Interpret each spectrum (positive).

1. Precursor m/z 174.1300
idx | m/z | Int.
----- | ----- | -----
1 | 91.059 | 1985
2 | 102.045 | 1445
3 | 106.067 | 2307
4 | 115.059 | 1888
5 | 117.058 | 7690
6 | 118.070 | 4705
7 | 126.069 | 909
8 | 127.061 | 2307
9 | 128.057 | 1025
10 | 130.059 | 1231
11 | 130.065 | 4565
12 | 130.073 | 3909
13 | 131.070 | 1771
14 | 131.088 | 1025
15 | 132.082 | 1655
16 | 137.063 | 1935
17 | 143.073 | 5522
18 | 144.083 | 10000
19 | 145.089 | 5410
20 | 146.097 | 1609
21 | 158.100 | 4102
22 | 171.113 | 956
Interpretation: Ion formula probably C12H16N+. This scan alone may not settle the call. Some main peaks are unassigned, so the spectrum may be mixed. It comes off at 293 s.

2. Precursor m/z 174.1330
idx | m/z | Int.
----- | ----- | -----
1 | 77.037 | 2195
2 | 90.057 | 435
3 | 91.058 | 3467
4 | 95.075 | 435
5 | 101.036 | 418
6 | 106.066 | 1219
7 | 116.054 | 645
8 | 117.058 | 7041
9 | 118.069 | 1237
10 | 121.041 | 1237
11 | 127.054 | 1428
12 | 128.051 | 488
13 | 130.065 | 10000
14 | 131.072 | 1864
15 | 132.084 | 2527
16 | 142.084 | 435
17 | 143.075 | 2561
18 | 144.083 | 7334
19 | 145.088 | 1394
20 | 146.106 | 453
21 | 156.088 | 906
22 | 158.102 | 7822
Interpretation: Losses from the precursor: C4H8 to 118.069. It comes off at 294 s.

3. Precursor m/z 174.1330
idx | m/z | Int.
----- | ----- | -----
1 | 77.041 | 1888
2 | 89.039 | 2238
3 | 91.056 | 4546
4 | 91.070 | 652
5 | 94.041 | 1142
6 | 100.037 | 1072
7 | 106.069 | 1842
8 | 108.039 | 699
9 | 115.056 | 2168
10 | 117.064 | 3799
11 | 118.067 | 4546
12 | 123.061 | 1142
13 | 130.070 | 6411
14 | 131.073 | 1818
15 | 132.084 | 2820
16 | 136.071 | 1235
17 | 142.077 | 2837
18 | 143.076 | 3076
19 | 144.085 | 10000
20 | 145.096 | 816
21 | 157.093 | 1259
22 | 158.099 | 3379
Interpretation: Losses from the precursor: C5H8 to 106.069. It comes off at 294 s.

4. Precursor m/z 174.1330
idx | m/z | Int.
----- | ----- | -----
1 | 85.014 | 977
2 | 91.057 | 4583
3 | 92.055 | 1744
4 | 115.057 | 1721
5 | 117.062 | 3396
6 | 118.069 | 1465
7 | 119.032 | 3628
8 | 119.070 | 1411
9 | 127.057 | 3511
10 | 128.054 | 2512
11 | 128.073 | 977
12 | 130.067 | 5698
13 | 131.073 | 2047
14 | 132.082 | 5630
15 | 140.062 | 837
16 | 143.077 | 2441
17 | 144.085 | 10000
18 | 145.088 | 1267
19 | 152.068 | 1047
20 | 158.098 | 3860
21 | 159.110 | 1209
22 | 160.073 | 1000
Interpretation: Losses from the precursor: C4H8 to 118.069. It comes off at 295 s.

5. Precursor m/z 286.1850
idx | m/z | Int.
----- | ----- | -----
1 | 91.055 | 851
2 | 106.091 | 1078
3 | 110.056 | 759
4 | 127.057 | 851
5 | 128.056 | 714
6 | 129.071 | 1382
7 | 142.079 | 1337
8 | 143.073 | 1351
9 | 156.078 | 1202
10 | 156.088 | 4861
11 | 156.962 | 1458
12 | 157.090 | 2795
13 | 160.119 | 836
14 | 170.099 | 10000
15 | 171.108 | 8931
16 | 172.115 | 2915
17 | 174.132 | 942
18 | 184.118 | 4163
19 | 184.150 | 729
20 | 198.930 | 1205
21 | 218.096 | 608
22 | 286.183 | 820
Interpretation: Unassigned. It comes off at 295 s.

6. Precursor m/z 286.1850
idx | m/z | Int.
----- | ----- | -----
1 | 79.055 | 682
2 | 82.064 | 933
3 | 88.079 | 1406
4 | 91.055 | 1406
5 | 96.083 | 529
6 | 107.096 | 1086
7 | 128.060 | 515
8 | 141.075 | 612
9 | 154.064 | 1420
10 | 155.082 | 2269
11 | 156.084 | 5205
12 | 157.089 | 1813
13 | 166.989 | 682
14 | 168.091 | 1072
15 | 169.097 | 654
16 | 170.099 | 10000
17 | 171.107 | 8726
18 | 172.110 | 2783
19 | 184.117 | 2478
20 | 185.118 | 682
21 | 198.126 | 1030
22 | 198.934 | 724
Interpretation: Low-mass fragments fit 79.055 C6H7+. It comes off at 296 s.

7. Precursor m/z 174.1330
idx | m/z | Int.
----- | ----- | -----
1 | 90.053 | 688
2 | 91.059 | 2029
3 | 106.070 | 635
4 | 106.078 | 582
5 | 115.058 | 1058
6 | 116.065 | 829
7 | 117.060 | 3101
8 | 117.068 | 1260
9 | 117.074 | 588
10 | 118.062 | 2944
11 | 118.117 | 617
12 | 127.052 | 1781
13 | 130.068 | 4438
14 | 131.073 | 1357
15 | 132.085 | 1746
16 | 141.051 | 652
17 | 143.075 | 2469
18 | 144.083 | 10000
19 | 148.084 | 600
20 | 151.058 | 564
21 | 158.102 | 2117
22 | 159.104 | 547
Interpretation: Losses from the precursor: C3H6 to 132.085, C3H9N to 115.058. It comes off at 296 s.

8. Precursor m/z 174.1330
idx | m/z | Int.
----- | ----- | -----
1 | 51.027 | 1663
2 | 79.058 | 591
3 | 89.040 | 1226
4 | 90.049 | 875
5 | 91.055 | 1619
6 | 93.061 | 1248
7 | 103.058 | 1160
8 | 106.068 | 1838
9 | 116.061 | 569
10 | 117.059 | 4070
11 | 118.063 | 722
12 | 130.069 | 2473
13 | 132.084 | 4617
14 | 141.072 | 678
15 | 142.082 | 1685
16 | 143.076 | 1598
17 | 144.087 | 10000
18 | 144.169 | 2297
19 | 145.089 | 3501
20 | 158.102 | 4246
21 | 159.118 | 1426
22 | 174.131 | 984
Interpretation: No annotation. It comes off at 297 s.

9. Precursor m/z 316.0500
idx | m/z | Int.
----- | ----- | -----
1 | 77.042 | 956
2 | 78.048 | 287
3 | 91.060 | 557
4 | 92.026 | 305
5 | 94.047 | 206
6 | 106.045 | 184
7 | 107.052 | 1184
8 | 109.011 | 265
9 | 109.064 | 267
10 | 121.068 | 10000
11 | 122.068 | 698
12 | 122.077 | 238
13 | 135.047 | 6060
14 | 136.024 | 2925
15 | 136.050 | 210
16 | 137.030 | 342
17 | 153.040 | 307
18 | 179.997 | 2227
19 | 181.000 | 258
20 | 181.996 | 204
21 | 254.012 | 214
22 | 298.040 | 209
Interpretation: No annotation. It comes off at 300 s.

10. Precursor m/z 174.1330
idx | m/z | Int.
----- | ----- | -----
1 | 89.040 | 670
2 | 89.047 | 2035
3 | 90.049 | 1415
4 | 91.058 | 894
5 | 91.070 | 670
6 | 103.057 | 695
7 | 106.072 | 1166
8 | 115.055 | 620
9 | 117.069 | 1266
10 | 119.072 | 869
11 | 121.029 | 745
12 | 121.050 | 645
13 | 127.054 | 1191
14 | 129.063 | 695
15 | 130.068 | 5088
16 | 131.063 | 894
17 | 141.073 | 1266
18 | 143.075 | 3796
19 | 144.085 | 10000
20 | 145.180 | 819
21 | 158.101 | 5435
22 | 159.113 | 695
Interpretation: Unassigned. It comes off at 309 s.

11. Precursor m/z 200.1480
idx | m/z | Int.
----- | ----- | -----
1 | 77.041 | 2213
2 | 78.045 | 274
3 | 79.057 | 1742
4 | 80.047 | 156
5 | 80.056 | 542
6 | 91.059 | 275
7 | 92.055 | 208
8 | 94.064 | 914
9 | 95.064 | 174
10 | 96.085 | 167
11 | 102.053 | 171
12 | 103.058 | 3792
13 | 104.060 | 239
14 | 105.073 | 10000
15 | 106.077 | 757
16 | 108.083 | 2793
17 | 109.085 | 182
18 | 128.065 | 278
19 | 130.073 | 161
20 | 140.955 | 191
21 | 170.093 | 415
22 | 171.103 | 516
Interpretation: Formula candidates: C11H22NS+ (28% of fragment height). It comes off at 310 s.

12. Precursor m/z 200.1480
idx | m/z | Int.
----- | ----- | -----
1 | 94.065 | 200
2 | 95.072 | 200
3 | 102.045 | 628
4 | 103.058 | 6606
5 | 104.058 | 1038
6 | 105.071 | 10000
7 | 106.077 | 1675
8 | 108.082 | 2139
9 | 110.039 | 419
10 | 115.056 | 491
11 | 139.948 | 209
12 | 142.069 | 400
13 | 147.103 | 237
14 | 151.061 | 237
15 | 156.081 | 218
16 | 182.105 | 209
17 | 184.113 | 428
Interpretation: Formula candidates: C11H22NS+ (48% of fragment height). Top candidate: [M+H]+ of C11H21NS. If C11H22NS+: fragments: 142.069 C7H12NS+, 108.082 C7H10N+, 105.071 C8H9+, 103.058 C5H11S+. It comes off at 313 s.

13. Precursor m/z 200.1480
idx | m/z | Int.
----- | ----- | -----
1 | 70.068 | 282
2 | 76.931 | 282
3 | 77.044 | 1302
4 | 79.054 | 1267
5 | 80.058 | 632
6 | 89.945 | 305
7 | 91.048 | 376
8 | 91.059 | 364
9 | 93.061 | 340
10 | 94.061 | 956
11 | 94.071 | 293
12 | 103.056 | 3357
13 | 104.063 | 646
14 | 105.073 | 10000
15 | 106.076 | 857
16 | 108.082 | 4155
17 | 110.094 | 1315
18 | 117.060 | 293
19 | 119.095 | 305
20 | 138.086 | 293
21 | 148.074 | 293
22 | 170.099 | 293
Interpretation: No confident match or formula. It comes off at 314 s.

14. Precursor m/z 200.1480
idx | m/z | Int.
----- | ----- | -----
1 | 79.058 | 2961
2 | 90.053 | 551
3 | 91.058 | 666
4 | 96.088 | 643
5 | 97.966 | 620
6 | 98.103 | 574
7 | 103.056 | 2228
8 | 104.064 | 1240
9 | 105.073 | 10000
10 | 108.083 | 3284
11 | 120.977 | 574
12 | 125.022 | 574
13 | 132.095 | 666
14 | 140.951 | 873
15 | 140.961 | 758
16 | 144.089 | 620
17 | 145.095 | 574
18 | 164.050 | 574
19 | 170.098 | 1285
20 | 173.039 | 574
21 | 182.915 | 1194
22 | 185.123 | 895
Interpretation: Unknown. It comes off at 315 s.

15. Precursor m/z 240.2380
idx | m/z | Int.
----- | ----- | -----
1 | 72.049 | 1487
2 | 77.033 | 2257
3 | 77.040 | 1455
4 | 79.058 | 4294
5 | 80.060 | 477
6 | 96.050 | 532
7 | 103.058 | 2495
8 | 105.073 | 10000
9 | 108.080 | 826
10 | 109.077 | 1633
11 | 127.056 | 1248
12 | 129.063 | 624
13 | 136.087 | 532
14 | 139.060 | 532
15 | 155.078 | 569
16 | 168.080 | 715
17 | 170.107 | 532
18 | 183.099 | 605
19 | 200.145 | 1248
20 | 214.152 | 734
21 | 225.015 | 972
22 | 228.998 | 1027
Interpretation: Unassigned. It comes off at 321 s.

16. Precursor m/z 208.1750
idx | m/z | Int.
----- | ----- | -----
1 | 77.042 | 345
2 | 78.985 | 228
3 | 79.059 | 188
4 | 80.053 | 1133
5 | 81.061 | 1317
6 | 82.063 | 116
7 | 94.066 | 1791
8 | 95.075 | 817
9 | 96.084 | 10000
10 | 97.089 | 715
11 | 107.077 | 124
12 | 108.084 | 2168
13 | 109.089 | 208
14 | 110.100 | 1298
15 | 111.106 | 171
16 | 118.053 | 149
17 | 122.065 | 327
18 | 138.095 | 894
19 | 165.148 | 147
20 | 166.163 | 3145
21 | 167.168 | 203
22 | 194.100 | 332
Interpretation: Losses from the precursor: C2H2O to 166.163. It comes off at 327 s.

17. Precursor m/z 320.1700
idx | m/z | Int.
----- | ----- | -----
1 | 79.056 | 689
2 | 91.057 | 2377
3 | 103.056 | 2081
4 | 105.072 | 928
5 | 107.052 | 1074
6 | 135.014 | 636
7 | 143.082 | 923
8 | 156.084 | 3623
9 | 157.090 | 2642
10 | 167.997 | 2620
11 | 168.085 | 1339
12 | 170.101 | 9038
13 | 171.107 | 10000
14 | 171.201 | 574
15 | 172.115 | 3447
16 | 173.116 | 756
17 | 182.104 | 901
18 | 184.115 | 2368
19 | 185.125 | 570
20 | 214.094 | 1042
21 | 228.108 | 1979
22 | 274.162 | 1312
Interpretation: Low-mass fragments fit 143.082 C6H11N2O2+, 103.056 C8H7+. It comes off at 334 s.

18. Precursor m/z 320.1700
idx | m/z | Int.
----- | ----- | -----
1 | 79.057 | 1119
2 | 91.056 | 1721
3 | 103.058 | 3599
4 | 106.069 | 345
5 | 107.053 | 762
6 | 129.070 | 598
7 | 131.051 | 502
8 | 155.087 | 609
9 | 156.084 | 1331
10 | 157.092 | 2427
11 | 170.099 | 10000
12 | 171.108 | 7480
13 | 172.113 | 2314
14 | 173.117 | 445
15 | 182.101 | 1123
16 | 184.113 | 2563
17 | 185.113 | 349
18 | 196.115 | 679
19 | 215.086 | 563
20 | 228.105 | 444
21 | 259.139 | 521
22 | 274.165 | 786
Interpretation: Low-mass fragments fit 155.087 C12H11+, 129.070 C10H9+. It comes off at 339 s.

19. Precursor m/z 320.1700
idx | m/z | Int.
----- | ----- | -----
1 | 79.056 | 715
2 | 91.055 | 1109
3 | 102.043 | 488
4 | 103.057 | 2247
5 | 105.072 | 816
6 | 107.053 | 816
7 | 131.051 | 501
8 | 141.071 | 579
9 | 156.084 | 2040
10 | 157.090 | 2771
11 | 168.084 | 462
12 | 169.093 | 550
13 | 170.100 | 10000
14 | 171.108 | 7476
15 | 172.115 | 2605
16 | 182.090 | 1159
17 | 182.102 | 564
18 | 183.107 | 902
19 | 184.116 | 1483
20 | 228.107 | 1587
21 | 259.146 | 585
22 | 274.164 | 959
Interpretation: Low-mass fragments fit 141.071 C11H9+, 91.055 C7H7+. It comes off at 340 s.

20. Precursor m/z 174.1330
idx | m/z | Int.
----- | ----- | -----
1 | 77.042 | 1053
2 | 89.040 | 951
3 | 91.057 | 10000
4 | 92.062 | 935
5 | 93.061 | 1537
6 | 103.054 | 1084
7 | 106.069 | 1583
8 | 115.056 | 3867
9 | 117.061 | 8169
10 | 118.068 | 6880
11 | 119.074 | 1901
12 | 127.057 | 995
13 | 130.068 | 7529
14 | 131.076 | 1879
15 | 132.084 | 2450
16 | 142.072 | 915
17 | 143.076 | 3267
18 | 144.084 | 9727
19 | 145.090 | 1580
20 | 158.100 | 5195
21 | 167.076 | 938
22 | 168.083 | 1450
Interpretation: Losses from the precursor: C5H8 to 106.069. It comes off at 340 s.

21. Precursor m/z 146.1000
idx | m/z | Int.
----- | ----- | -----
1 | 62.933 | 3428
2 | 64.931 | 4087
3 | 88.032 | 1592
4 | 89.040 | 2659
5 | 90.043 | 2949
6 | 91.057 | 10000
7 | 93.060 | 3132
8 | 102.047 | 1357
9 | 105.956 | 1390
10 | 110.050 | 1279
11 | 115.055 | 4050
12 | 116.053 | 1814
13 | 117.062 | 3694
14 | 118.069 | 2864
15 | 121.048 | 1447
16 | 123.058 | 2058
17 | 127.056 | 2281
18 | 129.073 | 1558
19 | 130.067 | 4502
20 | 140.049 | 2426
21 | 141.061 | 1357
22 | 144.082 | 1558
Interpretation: Losses from the precursor: NH3 to 129.073, C2H4 to 118.069. It comes off at 341 s.

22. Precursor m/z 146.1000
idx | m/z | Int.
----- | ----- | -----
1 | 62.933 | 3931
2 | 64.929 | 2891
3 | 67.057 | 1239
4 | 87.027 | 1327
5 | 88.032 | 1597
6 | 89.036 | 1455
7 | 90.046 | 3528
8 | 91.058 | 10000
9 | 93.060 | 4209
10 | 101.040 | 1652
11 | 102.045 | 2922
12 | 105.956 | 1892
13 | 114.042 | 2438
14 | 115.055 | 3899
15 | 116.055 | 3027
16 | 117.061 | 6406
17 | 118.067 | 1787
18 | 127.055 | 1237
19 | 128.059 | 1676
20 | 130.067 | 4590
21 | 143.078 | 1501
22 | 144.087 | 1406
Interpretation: Unassigned. It comes off at 342 s.

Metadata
Sample origin: Bacillus velezensis and Burkholderia glumae
Instrument: Xevo G2 Q-Tof
Preparation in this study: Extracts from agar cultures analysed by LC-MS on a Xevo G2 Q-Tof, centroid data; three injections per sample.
Sample: treatment: co-culture with B. glumae; setting: co-culture zone, B. velezensis side
Project: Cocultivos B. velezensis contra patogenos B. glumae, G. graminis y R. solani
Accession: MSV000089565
